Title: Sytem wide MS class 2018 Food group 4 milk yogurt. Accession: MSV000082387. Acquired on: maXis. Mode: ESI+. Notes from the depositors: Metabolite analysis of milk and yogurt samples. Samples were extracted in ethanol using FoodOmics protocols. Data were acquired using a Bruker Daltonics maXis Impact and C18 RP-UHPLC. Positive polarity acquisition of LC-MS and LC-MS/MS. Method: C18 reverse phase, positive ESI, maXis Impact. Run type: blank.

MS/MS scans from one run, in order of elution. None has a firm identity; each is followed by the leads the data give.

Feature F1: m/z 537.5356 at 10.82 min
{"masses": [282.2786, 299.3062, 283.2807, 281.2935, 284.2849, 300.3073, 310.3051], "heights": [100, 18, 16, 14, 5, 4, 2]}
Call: [M+H]+ of C34H68N2O2; a weak lead is N-[2-(hexadecanoylamino)ethyl]hexadecanamide, CCCCCCCCCCCCCCCC(=O)NCCNC(=O)CCCCCCCCCCCCCCC or something close to it.
Peak formulas, by exact mass: 282.2786 = C18H36NO+; 299.3062 = C18H39N2O+
Structure candidates for C34H68N2O2 [M+H]+, most likely first: N-[2-(hexadecanoylamino)ethyl]hexadecanamide, CCCCCCCCCCCCCCCC(=O)NCCNC(=O)CCCCCCCCCCCCCCC: 0.68; not listed: 0.32

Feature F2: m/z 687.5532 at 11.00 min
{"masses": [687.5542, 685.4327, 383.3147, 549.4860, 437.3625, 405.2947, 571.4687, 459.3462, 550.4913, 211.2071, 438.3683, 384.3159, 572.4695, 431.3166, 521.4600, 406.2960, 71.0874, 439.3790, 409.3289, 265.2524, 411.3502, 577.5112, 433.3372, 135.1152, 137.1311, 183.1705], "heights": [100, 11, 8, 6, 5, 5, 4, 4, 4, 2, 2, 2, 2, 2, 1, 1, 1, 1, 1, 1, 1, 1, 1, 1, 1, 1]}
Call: Ion formula C41H76NaO6+; adduct and structure open.
Peak formulas, by exact mass: 265.2524 = C18H33O+; 409.3289 = C23H46NaO4+; 437.3625 = C27H49O4+; 439.3790 = C27H51O4+; 459.3462 = C27H48NaO4+; 571.4687 = C35H64NaO4+; 687.5542 = C41H76NaO6+ precursor

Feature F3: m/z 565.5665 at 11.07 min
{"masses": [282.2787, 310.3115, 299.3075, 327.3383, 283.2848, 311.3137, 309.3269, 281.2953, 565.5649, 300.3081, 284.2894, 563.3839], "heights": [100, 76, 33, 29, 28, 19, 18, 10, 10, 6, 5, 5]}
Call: Likely N-[2-(hexadecanoylamino)ethyl]octadecanamide, CCCCCCCCCCCCCCCCCC(=O)NCCNC(=O)CCCCCCCCCCCCCCC or a close isomer (C36H72N2O2, [M+H]+).
Peak formulas, by exact mass: 281.2953 = C18H37N2+; 282.2787 = C18H36NO+; 309.3269 = C20H41N2+; 310.3115 = C20H40NO+; 327.3383 = C20H43N2O+; 565.5649 = C36H73N2O2+ precursor
Structure candidates for C36H72N2O2 [M+H]+, most likely first: N-[2-(hexadecanoylamino)ethyl]octadecanamide, CCCCCCCCCCCCCCCCCC(=O)NCCNC(=O)CCCCCCCCCCCCCCC: 0.73; not listed: 0.27

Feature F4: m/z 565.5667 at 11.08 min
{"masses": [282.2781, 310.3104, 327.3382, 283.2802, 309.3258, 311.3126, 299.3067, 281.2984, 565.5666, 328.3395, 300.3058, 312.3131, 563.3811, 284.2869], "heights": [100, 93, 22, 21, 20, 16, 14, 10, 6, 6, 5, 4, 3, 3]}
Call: Likely N-[2-(hexadecanoylamino)ethyl]octadecanamide, CCCCCCCCCCCCCCCCCC(=O)NCCNC(=O)CCCCCCCCCCCCCCC or a close isomer (C36H72N2O2, [M+H]+).
Peak formulas, by exact mass: 282.2781 = C18H36NO+; 299.3067 = C18H39N2O+; 309.3258 = C20H41N2+; 310.3104 = C20H40NO+; 327.3382 = C20H43N2O+; 565.5666 = C36H73N2O2+ precursor
Structure candidates for C36H72N2O2 [M+H]+, most likely first: N-[2-(hexadecanoylamino)ethyl]octadecanamide, CCCCCCCCCCCCCCCCCC(=O)NCCNC(=O)CCCCCCCCCCCCCCC: 0.73; not listed: 0.27

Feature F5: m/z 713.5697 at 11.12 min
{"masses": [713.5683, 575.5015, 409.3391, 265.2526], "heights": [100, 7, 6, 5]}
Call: Ion formula probably C43H78NaO6+. A better scan would help confirm this.
Peak formulas, by exact mass: 265.2526 = C18H33O+; 713.5683 = C43H78NaO6+ precursor

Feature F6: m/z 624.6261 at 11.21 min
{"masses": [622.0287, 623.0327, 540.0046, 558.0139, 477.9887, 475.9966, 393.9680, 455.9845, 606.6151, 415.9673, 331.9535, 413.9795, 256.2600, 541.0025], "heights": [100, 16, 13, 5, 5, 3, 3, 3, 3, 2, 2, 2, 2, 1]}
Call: Ion formula probably C40H82NO3+. Some main peaks are unassigned, so the spectrum may be mixed.

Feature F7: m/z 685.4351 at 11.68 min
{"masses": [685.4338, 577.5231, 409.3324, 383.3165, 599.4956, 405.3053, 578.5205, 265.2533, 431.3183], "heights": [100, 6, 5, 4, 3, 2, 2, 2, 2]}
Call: Ion formula probably C42H63NaO4P+. Another ion of the same compound would help confirm this.

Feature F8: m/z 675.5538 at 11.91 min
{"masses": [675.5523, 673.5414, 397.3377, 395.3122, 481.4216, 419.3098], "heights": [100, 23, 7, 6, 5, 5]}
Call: Ion formula C40H76NaO6+; adduct and structure open. A better scan would help confirm this.

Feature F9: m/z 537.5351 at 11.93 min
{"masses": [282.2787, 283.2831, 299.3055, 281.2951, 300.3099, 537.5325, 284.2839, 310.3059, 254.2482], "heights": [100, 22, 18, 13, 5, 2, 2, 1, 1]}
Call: [M+H]+ of C34H68N2O2; a weak lead is N-[2-(hexadecanoylamino)ethyl]hexadecanamide, CCCCCCCCCCCCCCCC(=O)NCCNC(=O)CCCCCCCCCCCCCCC or something close to it.
Peak formulas, by exact mass: 281.2951 = C18H37N2+; 282.2787 = C18H36NO+; 299.3055 = C18H39N2O+; 537.5325 = C34H69N2O2+ precursor
Structure candidates for C34H68N2O2 [M+H]+, most likely first: N-[2-(hexadecanoylamino)ethyl]hexadecanamide, CCCCCCCCCCCCCCCC(=O)NCCNC(=O)CCCCCCCCCCCCCCC: 0.68; not listed: 0.32

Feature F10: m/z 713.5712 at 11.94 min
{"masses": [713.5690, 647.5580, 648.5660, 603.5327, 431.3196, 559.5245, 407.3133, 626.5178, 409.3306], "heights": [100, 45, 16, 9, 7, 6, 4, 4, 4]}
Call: Ion formula probably C43H78NaO6+.
Peak formulas, by exact mass: 407.3133 = C23H44NaO4+; 559.5245 = C41H67+; 713.5690 = C43H78NaO6+ precursor

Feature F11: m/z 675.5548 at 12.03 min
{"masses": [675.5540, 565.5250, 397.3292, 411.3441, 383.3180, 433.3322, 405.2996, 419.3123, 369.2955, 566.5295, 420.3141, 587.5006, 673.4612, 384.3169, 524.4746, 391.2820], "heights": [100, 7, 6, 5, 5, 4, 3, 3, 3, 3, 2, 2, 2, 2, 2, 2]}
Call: Ion formula C40H76NaO6+; adduct and structure open. A better scan would help confirm this.

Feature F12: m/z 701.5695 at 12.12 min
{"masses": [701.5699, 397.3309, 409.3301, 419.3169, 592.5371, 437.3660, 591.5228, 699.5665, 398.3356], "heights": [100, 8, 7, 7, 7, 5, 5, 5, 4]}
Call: Ion formula probably C42H78NaO6+.

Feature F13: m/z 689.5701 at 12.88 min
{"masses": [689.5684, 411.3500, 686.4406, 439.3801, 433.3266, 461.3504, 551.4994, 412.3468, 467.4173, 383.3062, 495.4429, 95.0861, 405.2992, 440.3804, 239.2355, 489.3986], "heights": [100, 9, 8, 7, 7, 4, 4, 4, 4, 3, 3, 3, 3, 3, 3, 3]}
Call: Ion formula C41H78NaO6+; adduct and structure open. A better scan would help confirm this.

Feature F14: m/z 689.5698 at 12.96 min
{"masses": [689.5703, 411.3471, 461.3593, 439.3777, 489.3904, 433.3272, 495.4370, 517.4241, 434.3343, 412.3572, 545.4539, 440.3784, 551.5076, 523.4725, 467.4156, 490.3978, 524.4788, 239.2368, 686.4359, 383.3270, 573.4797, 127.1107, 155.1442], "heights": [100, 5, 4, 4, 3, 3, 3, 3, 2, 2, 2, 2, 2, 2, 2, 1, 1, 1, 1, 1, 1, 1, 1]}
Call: Ion formula probably C41H78NaO6+.
Peak formulas, by exact mass: 239.2368 = C16H31O+; 383.3270 = C25H44NaO+; 411.3471 = C25H47O4+; 433.3272 = C25H46NaO4+; 461.3593 = C27H50NaO4+; 489.3904 = C29H54NaO4+; 495.4370 = C29H60NaO4+; 517.4241 = C31H58NaO4+; 523.4725 = C33H63O4+; 545.4539 = C33H62NaO4+; 689.5703 = C41H78NaO6+ precursor

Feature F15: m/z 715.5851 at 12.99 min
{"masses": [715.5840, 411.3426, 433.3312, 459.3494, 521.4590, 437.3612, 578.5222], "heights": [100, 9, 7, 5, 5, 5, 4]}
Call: Ion formula C43H80NaO6+; adduct and structure open.
Peak formulas, by exact mass: 433.3312 = C27H45O4+; 521.4590 = C33H61O4+; 715.5840 = C43H80NaO6+ precursor

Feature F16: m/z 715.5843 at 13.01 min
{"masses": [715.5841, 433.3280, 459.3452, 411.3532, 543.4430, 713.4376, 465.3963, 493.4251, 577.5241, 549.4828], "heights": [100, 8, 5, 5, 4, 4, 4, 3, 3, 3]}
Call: Ion formula probably C43H80NaO6+.

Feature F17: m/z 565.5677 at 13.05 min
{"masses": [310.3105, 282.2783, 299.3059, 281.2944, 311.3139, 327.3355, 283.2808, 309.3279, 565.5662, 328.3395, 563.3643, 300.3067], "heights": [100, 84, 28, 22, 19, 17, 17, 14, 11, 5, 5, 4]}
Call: Likely N-[2-(hexadecanoylamino)ethyl]octadecanamide, CCCCCCCCCCCCCCCCCC(=O)NCCNC(=O)CCCCCCCCCCCCCCC or a close isomer (C36H72N2O2, [M+H]+).
Peak formulas, by exact mass: 281.2944 = C18H37N2+; 282.2783 = C18H36NO+; 299.3059 = C18H39N2O+; 309.3279 = C20H41N2+; 310.3105 = C20H40NO+; 327.3355 = C20H43N2O+; 565.5662 = C36H73N2O2+ precursor
Structure candidates for C36H72N2O2 [M+H]+, most likely first: N-[2-(hexadecanoylamino)ethyl]octadecanamide, CCCCCCCCCCCCCCCCCC(=O)NCCNC(=O)CCCCCCCCCCCCCCC: 0.73; not listed: 0.27
